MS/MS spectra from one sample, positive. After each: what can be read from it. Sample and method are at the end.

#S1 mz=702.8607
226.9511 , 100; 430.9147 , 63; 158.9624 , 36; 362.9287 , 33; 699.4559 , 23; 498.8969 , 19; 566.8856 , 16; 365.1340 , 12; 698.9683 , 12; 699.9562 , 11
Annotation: Likely salt cluster ion: C10H6O16F6Na9+. Confidence 0.91. RT = 624 s

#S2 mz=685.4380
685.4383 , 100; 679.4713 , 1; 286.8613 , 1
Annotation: Ion formula probably C42H63NaO4P+. Another ion of the same compound would help confirm this. RT = 615 s

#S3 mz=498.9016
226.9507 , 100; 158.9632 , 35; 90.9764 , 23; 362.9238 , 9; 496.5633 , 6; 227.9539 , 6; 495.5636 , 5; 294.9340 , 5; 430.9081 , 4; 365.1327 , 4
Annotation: Likely inorganic or metal-containing ion. Confidence 0.80. RT = 621 s

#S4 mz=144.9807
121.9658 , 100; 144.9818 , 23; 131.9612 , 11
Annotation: Likely inorganic or metal-containing ion. Confidence 0.80. RT = 622 s

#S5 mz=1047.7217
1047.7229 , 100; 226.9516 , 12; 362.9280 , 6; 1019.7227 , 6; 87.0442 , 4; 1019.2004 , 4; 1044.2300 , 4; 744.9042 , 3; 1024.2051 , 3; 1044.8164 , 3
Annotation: Precursor loses CO to 1019.7227. By mass alone: 87.0442 C4H7O2+. RT = 625 s

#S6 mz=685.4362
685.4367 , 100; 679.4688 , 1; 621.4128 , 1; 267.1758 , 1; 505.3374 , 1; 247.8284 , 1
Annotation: Ion formula probably C42H63NaO4P+. Another ion of the same compound would help confirm this. RT = 617 s

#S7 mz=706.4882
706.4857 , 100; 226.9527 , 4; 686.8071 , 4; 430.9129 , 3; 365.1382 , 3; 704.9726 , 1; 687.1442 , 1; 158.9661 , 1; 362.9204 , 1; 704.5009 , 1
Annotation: Unassigned. RT = 628 s

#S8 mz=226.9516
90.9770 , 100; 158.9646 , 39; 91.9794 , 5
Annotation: Likely inorganic or metal-containing ion. Confidence 0.80. RT = 630 s

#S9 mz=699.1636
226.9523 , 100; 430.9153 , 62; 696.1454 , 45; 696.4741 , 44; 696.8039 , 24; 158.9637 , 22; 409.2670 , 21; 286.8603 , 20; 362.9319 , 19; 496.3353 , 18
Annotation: Unknown. RT = 631 s

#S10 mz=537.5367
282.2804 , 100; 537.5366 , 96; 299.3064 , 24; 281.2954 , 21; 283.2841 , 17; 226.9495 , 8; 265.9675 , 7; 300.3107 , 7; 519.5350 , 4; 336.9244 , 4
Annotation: [M+H]+ of C34H68N2O2; a weak lead is N-[2-(hexadecanoylamino)ethyl]hexadecanamide, CCCCCCCCCCCCCCCC(=O)NCCNC(=O)CCCCCCCCCCCCCCC or something close to it. A better scan would help confirm this. Confidence 0.69. RT = 628 s.
Peaks:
  m/z 281.2954 C18H37N2+
  m/z 282.2804 C18H36NO+
  m/z 299.3064 C18H39N2O+
  m/z 537.5366 C34H69N2O2+ precursor
Candidates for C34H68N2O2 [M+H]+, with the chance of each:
  N-[2-(hexadecanoylamino)ethyl]hexadecanamide, CCCCCCCCCCCCCCCC(=O)NCCNC(=O)CCCCCCCCCCCCCCC 0.69
  other 0.31

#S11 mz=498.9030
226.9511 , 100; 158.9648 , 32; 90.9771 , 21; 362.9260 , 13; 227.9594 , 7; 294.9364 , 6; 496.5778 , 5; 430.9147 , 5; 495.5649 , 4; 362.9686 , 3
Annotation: Likely inorganic or metal-containing ion. Confidence 0.80. RT = 623 s

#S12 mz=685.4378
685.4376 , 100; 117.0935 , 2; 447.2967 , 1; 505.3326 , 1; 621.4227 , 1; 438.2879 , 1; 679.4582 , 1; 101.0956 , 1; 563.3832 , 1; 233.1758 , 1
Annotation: Ion formula probably C42H63NaO4P+. Another ion of the same compound would help confirm this. RT = 614 s

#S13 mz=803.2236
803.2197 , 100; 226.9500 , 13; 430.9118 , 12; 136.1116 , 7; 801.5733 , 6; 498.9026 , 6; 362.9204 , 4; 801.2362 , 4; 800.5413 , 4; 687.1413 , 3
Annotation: By mass alone: 136.1116 C9H14N+. RT = 619 s

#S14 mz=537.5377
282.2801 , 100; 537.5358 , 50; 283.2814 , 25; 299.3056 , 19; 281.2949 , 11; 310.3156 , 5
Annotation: [M+H]+ of C34H68N2O2; a weak lead is N-[2-(hexadecanoylamino)ethyl]hexadecanamide, CCCCCCCCCCCCCCCC(=O)NCCNC(=O)CCCCCCCCCCCCCCC or something close to it. A better scan would help confirm this. Confidence 0.68. RT = 628 s.
Peaks:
  m/z 281.2949 C18H37N2+
  m/z 282.2801 C18H36NO+
  m/z 299.3056 C18H39N2O+
  m/z 537.5358 C34H69N2O2+ precursor
Candidates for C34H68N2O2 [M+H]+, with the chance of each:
  N-[2-(hexadecanoylamino)ethyl]hexadecanamide, CCCCCCCCCCCCCCCC(=O)NCCNC(=O)CCCCCCCCCCCCCCC 0.68
  other 0.32

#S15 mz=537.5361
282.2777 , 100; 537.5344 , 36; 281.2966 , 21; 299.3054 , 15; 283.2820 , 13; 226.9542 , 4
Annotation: [M+H]+ of C34H68N2O2; a weak lead is N-[2-(hexadecanoylamino)ethyl]hexadecanamide, CCCCCCCCCCCCCCCC(=O)NCCNC(=O)CCCCCCCCCCCCCCC or something close to it. A better scan would help confirm this. Confidence 0.70. RT = 626 s.
Peaks:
  m/z 282.2777 C18H36NO+
  m/z 299.3054 C18H39N2O+
  m/z 537.5344 C34H69N2O2+ precursor
Candidates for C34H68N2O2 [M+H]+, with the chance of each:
  N-[2-(hexadecanoylamino)ethyl]hexadecanamide, CCCCCCCCCCCCCCCC(=O)NCCNC(=O)CCCCCCCCCCCCCCC 0.70
  other 0.30

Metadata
Source: Homo sapiens
MS platform: maXis
Preparation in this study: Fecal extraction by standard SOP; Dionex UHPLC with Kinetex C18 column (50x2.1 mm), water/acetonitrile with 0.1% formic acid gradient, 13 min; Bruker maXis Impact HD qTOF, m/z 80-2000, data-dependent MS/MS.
Sample metadata: material: feces
Project: Danone fermentation study
Accession: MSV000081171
